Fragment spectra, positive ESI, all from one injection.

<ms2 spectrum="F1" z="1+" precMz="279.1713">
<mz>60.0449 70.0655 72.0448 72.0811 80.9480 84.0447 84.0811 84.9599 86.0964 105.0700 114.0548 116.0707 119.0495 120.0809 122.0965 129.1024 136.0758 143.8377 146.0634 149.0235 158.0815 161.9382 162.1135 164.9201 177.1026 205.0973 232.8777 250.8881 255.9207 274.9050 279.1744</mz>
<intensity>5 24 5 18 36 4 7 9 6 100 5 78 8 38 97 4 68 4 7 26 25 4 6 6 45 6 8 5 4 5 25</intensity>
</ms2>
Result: Low-mass fragments fit 158.0815 C7H12NO3+, 136.0758 C8H10NO+, 122.0965 C8H12N+, 120.0809 C8H10N+, 116.0707 C5H10NO2+, 105.0700 C8H9+, 86.0964 C5H12N+, 84.0811 C5H10N+, 72.0811 C4H10N+, 70.0655 C4H8N+. Commonly read as 136.0758 (tyrosine immonium), 120.0809 (phenylalanine immonium), 70.0655 (proline immonium), though other structures fit. Ranked ion formulas (unconfirmed): C15H23N2O3+ (score 0.09, explains 80%). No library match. Elutes at 44 s.

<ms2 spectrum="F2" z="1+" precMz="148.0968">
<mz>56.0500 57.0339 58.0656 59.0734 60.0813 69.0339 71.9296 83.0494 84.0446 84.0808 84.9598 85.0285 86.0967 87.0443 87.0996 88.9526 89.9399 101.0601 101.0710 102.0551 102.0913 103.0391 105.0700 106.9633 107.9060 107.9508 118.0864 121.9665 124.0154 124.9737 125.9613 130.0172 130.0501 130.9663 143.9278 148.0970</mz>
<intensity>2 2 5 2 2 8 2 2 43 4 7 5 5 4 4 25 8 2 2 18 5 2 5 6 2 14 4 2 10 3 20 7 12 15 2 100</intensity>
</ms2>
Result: Composition C6H14NO3+; not identified further. Elutes at 48 s.

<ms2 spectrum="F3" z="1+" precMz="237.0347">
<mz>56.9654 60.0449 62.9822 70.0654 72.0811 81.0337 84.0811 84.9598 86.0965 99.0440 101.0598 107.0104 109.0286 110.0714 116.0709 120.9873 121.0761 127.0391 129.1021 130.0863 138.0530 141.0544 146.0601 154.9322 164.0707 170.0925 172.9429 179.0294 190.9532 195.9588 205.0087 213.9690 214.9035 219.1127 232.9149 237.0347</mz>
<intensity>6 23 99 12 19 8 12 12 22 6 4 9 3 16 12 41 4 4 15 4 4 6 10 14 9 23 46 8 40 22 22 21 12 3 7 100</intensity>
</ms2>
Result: Precursor loses CH4O to 205.0087. Low-mass fragments fit 81.0337 C5H5O+. Formula: undetermined. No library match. Elutes at 33 s.

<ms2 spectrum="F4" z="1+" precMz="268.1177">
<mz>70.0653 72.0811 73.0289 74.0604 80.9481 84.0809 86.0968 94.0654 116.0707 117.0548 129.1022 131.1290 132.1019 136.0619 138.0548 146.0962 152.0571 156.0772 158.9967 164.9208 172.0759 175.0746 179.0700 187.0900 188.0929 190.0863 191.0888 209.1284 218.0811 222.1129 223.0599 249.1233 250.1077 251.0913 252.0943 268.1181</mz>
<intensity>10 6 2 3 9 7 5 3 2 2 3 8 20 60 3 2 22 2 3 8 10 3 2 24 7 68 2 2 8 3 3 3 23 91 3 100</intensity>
<ann>"C4H8N+" "C4H10N+" "" "" "" "C5H10N+" "C5H12N+" "" "" "" "" "" "C6H14NO2+" "" "" "" "" "" "" "" "C11H10NO+" "" "" "" "" "C11H12NO2+" "" "" "C12H12NO3+" "" "" "" "C13H16NO4+" "C13H15O5+" "" "C13H18NO5+ (precursor)"</ann>
</ms2>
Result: Ion formula probably C13H18NO5+. Estimated probability 0.58. Elutes at 33 s.

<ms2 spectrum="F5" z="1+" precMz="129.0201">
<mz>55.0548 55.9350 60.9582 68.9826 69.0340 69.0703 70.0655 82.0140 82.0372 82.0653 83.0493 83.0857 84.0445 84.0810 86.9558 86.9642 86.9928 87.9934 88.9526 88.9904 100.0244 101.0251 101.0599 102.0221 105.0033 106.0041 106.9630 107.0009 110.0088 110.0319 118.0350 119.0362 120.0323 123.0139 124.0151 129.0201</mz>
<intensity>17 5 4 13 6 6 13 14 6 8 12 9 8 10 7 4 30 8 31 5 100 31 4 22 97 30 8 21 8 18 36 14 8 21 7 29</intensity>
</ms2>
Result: Low-mass fragments fit 69.0340 C4H5O+. Formula: undetermined. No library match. Elutes at 41 s.

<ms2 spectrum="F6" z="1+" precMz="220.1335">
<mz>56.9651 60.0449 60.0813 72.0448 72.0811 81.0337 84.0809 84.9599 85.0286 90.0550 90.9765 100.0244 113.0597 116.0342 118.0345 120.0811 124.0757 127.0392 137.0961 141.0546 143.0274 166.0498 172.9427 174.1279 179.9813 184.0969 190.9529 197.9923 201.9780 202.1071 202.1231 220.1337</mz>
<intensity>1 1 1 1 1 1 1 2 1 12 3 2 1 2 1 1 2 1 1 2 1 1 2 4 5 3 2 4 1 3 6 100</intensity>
<ann>"" "C2H6NO+" "C3H10N+" "C3H6NO+" "C4H10N+" "C5H5O+" "C5H10N+" "" "C4H5O2+" "C3H8NO2+" "" "" "C6H9O2+" "" "" "C8H10N+" "C7H10NO+" "" "C9H13O+" "" "" "" "" "C12H16N+" "" "" "" "" "" "" "C13H16NO+" "C13H18NO2+ (precursor)"</ann>
</ms2>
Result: Ion formula probably C13H18NO2+. Estimated probability 0.79. Elutes at 39 s.
Ranked candidates for C13H17NO2 [M+H]+: Pethidinic acid, CN1CCC(C(=O)O)(c2ccccc2)CC1: 25%; other: 75%

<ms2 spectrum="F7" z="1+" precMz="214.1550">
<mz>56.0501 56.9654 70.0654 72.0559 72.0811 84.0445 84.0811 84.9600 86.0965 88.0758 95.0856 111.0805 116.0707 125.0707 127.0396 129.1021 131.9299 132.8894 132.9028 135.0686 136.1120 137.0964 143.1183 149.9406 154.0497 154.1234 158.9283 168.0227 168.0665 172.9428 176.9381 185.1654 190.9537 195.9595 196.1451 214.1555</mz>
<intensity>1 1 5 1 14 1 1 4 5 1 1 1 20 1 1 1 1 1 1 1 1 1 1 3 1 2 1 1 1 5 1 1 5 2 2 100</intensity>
<ann>"" "" "C4H8N+" "" "C4H10N+" "" "" "" "C5H12N+" "" "" "C7H11O+" "C5H10NO2+" "C6H9N2O+" "" "C6H13N2O+" "" "" "" "" "" "C9H13O+" "C7H15N2O+" "" "" "C9H16NO+" "" "" "" "" "" "" "" "" "C10H18N3O+" "C10H20N3O2+ (precursor)"</ann>
</ms2>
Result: C10H20N3O2+; most likely C10H19N3O2 as [M+H]+. No structure assigned. Estimated probability 0.79. Elutes at 38 s.

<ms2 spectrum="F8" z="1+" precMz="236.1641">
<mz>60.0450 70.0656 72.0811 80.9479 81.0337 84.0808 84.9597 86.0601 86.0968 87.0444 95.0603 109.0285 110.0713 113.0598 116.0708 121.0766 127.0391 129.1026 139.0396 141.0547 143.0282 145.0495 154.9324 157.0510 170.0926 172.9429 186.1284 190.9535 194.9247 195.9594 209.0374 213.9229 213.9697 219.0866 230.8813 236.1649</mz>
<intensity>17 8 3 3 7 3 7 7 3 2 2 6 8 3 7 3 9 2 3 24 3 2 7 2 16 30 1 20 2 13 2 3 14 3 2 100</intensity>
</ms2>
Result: Ion formula probably C14H22NO2+. Elutes at 41 s.

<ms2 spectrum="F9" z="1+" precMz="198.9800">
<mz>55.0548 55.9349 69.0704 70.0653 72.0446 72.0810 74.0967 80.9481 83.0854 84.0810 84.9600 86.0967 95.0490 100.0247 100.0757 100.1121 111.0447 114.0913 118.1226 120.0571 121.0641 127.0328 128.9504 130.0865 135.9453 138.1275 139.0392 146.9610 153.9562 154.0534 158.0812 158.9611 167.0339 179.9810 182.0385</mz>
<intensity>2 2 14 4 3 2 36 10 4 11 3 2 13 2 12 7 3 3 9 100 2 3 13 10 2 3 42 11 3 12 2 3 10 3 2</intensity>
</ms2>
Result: Formula: undetermined. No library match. Elutes at 43 s.

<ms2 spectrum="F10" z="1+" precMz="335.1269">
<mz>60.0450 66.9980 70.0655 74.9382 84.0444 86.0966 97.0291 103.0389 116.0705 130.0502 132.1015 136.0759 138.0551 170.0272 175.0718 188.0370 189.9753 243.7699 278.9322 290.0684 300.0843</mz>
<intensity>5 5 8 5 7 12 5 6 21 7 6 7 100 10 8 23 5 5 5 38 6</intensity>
<ann>"C2H6NO+" "" "C4H8N+" "" "C4H6NO+" "C5H12N+" "C5H5O2+" "C4H7O3+" "C5H10NO2+" "C5H8NO3+" "C6H14NO2+" "C8H10NO+" "C7H8NO2+" "C7H8NO2S+" "C6H11N2O4+" "C7H10NO3S+" "" "" "" "C11H16NO6S+" ""</ann>
</ms2>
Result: Ion formula probably C13H23N2O6S+. A better scan would help confirm this. Estimated probability 0.74. Elutes at 48 s.

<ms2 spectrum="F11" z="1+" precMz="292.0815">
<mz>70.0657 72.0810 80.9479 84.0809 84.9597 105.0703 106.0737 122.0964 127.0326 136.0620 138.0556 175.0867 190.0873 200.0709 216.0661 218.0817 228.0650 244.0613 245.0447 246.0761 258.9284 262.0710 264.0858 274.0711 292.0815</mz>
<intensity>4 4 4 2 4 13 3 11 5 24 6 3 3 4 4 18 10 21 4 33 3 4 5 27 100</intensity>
<ann>"C4H8N+" "" "" "" "" "C8H9+" "" "" "" "" "C7H8NO2+" "" "C11H12NO2+" "C12H10NO2+" "C12H10NO3+" "C12H12NO3+" "C13H10NO3+" "C13H10NO4+" "C13H9O5+" "C13H12NO4+" "" "C13H12NO5+" "C13H14NO5+" "C14H12NO5+" "C14H14NO6+ (precursor)"</ann>
</ms2>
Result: C14H14NO6+; most likely C14H13NO6 as [M+H]+. No structure assigned. Estimated probability 0.78. Elutes at 45 s.
Ranked candidates for C14H13NO6 [M+H]+: Lycoricidine, OC1=NC2C(=CC(O)C(O)C2O)c2cc3c(cc21)OCO3: 8%; CCC1C(=O)OCc2c1c(C(=O)O)c1n(c2=O)CCC1=O: 4%; other: 88%

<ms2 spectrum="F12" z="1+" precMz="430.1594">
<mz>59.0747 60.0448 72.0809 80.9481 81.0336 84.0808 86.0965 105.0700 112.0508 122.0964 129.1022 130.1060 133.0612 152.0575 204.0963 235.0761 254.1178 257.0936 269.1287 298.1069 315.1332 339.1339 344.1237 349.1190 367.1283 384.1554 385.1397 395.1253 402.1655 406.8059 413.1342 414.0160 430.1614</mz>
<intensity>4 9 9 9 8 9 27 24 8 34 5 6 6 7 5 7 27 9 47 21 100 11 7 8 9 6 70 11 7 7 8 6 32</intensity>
<ann>"" "C2H6NO+" "C4H10N+" "" "C5H5O+" "C5H10N+" "C5H12N+" "C8H9+" "C4H6N3O+" "C8H12N+" "C6H13N2O+" "" "C4H9N2O3+" "" "" "C16H11O2+" "C16H16NO2+" "C14H13N2O3+" "C16H17N2O2+" "C17H16NO4+" "C17H19N2O4+" "C19H19N2O4+" "C17H18N3O5+" "C20H17N2O4+" "C20H19N2O5+" "C20H22N3O5+" "C20H21N2O6+" "C21H19N2O6+" "C20H24N3O6+" "" "C21H21N2O7+" "" "C21H24N3O7+ (precursor)"</ann>
</ms2>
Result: Ion formula probably C21H24N3O7+. Estimated probability 0.59. Elutes at 43 s.

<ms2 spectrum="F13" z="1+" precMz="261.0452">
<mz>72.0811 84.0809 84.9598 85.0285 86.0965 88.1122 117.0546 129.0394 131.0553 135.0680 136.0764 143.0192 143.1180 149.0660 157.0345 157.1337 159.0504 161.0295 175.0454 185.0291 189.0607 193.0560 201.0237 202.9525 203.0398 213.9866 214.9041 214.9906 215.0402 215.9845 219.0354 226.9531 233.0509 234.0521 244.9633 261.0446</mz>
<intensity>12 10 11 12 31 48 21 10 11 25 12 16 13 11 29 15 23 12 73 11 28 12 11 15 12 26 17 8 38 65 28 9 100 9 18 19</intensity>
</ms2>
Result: Precursor loses CO to 233.0509, C2H2O to 219.0354, CH2O2 to 215.0402, C3H2O3 to 175.0454. Formula: undetermined. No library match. Elutes at 30 s.

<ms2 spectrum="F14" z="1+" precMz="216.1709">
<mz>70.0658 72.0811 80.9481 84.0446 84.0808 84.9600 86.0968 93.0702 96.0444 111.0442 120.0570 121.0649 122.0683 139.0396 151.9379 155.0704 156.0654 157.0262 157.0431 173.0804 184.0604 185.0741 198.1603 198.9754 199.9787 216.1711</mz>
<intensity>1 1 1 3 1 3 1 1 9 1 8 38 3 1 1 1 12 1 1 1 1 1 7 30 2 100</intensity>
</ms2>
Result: Precursor loses H2O to 198.1603. Low-mass fragments fit 84.0446 C4H6NO+. Formula: undetermined. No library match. Elutes at 50 s.

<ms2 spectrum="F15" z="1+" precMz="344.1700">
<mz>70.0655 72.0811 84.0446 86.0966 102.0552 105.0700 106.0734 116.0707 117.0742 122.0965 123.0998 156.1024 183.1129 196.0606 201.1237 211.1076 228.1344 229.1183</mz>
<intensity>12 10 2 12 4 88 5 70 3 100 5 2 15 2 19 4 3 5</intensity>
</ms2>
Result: Low-mass fragments fit 122.0965 C8H12N+, 116.0707 C5H10NO2+, 105.0700 C8H9+, 86.0966 C5H12N+, 72.0811 C4H10N+, 70.0655 C4H8N+. Formula: undetermined. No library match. Elutes at 42 s.

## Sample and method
Source given for the study: environmental samples
Mass spectrometer: Q Exactive
Preparation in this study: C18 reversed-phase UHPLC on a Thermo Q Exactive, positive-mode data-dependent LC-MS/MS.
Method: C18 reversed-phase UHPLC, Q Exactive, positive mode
Title: EMP 500 Metabolomics
Tags: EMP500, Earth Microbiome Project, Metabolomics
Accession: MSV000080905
